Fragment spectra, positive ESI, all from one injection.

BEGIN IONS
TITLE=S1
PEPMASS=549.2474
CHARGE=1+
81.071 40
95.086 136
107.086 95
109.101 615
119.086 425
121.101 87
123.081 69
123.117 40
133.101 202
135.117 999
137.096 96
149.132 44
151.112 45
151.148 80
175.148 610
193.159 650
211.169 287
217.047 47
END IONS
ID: By mass alone: 135.117 C10H15+, 133.101 C10H13+, 119.086 C9H11+, 109.101 C8H13+, 95.086 C7H11+. Tentative formulas, best first: C32H37O8+, score 0.77. Retention 216 s.

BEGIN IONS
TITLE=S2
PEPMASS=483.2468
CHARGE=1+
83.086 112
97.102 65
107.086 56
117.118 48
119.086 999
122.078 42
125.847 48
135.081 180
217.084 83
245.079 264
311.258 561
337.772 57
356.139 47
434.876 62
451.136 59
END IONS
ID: By mass alone: 135.081 C9H11O+, 119.086 C9H11+, 107.086 C8H11+, 97.102 C7H13+. Retention 319 s.

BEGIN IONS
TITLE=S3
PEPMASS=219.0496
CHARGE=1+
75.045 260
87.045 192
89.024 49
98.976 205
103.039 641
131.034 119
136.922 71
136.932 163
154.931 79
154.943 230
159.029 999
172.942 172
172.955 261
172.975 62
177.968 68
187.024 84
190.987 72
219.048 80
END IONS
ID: Neutral losses: C2H4O2 to 159.029. Fragment formulas: 159.029 C6H7O5+, 103.039 C4H7O3+. Tentative composition C8H11O7+. (p = 0.70). Retention 93 s.

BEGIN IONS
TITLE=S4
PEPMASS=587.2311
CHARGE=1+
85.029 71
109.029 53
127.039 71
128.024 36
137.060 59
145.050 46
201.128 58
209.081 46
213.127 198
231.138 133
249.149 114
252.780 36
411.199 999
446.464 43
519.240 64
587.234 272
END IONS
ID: Neutral losses: C6H8O6 to 411.199. Likely formula C25H40O14 ([M+Na]+, ion C25H40NaO14+). A better scan would help confirm this. (p = 0.85). Retention 189 s.

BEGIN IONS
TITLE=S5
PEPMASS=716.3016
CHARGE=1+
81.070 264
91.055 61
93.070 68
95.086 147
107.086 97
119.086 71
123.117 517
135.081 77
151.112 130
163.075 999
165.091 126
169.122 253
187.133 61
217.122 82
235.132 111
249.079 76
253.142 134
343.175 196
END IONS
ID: By mass alone: 169.122 C10H17O2+, 165.091 C10H13O2+, 151.112 C10H15O+, 123.117 C9H15+, 95.086 C7H11+. Tentative formulas, best first: C35H46N3O13+, score 0.10. Retention 262 s.

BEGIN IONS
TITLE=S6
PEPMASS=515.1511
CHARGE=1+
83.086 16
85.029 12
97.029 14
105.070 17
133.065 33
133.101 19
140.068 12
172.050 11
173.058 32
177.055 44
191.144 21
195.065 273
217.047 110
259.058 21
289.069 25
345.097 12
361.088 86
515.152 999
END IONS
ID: By mass alone: 133.101 C10H13+, 97.029 C5H5O2+. Retention 204 s.

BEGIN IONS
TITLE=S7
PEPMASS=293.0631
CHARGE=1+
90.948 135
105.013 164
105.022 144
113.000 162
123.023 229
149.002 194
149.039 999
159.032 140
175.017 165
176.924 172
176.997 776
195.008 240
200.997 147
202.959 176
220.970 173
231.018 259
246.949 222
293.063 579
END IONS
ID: Reads as calcium adduct ion (CaC12H17N2O2S+). (p = 0.58). Retention 46 s.

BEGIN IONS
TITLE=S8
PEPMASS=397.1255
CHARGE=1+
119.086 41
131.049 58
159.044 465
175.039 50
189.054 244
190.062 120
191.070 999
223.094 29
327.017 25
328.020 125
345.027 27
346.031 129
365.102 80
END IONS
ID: Tentative formulas, best first: C20H22NaO7+, score 0.51. Top candidate: [M+Na]+ of C20H22O7. Retention 262 s.

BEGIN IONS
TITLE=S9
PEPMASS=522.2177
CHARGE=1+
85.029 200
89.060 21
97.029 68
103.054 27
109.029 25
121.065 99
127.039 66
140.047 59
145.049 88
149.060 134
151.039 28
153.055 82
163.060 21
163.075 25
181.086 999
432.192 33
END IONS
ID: [M+NH4]+ of C22H32O13; a weak lead is C=CCc1cc(OC)c(OC2OC(CO)C(O)C(O)C2O)c(OC2OC(CO)C(O)C(O)C2O)c1 or something close to it. Likely class: Organooxygen compounds. (p = 0.51). Retention 190 s.

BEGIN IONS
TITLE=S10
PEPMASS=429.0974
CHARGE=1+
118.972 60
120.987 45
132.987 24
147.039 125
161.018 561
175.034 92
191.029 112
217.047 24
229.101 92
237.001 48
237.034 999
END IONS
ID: Tentative formulas, best first: C15H26O10PS+, score 0.57. Retention 78 s.

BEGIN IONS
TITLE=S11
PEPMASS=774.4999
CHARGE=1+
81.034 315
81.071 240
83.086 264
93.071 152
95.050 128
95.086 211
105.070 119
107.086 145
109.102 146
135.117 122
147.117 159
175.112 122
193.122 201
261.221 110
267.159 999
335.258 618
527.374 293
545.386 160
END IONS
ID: By mass alone: 147.117 C11H15+, 109.102 C8H13+, 95.086 C7H11+, 83.086 C6H11+, 81.034 C5H5O+. Retention 415 s.

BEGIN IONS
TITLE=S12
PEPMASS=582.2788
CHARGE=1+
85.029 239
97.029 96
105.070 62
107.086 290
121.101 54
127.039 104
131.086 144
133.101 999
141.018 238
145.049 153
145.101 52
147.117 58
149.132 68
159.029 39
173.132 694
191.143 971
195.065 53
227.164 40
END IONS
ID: By mass alone: 173.132 C13H17+, 141.018 C6H5O4+, 133.101 C10H13+, 107.086 C8H11+, 85.029 C4H5O2+. Retention 187 s.

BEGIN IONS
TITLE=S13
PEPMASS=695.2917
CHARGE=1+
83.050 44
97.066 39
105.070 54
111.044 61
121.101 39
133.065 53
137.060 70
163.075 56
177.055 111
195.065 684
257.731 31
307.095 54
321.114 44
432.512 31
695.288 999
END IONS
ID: By mass alone: 137.060 C8H9O2+, 133.065 C9H9O+, 111.044 C6H7O2+, 105.070 C8H9+, 83.050 C5H7O+. Retention 226 s.

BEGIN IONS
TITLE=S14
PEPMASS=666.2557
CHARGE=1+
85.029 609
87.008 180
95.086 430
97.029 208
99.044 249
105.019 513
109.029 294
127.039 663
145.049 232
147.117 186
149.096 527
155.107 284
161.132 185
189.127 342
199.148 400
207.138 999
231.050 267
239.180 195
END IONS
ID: By mass alone: 149.096 C10H13O+, 127.039 C6H7O3+, 109.029 C6H5O2+, 105.019 C3H5O4+, 95.086 C7H11+. Retention 200 s.

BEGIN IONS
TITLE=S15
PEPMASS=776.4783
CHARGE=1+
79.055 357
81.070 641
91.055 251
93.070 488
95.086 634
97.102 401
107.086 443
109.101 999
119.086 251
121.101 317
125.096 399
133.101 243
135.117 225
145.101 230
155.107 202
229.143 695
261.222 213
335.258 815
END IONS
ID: By mass alone: 109.101 C8H13+, 107.086 C8H11+, 95.086 C7H11+, 93.070 C7H9+, 81.070 C6H9+. Retention 372 s.

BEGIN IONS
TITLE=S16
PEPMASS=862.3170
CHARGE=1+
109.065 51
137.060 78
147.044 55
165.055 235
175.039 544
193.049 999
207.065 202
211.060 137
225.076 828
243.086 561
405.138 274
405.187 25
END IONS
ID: Likely formula C17H26O12 ([2M+NH4]+, ion C34H56NO24+). This ion alone may not settle the call. (p = 0.79). Retention 157 s.

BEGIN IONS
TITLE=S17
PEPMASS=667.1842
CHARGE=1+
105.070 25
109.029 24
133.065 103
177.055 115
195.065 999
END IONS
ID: Tentative formulas, best first: C28H36NaO17+, score 0.84; C25H40KO18+, score 0.11. Top candidate: [M+Na]+ of C28H36O17. Retention 210 s.

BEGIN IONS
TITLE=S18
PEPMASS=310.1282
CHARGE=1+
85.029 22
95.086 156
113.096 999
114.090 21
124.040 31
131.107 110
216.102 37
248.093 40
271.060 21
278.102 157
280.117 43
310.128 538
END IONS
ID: Neutral losses: CH4O to 278.102. Ion formula C15H20NO6+; adduct and structure open. A better scan would help confirm this. (p = 0.97). Retention 157 s.

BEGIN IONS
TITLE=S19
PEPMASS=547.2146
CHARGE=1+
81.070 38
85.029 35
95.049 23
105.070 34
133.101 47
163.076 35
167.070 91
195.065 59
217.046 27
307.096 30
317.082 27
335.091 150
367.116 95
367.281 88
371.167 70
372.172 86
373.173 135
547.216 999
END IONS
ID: Likely formula C26H36O11 ([M+Na]+, ion C26H36NaO11+). (p = 0.93). Retention 226 s.

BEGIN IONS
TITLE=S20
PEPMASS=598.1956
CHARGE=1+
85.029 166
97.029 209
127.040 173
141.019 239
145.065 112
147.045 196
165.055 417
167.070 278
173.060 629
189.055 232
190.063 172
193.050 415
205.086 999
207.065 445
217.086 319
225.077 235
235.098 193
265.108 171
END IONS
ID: Unknown. Retention 155 s.

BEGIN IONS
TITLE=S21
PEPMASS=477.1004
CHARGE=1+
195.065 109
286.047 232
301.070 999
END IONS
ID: [M+H]+ of C22H20O12; a weak lead is Chrysoeriol glucuronide, COc1cc(-c2cc(=O)c3c(O)cc(OC4OC(C(=O)O)C(O)C(O)C4O)cc3o2)ccc1O or something close to it. (p = 0.52). Retention 221 s.
Ranked candidates for C22H20O12 [M+H]+: 0.26 Chrysoeriol glucuronide, COc1cc(-c2cc(=O)c3c(O)cc(OC4OC(C(=O)O)C(O)C(O)C4O)cc3o2)ccc1O; 0.17 Diosmetin 7-glucuronide, COc1ccc(-c2cc(=O)c3c(O)cc(OC4OC(C(=O)O)C(O)C(O)C4O)cc3o2)cc1O; 0.57 none of these

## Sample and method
Organism: Stachytarpheta cayennensis
Acquired on: Q Exactive
Sample metadata: extract: methanol-water (4:1); material: plant; latitude and longitude as deposited: 21.63 N, 158.04 W; method: C18 reverse phase, positive mode, Q Exactive
Study: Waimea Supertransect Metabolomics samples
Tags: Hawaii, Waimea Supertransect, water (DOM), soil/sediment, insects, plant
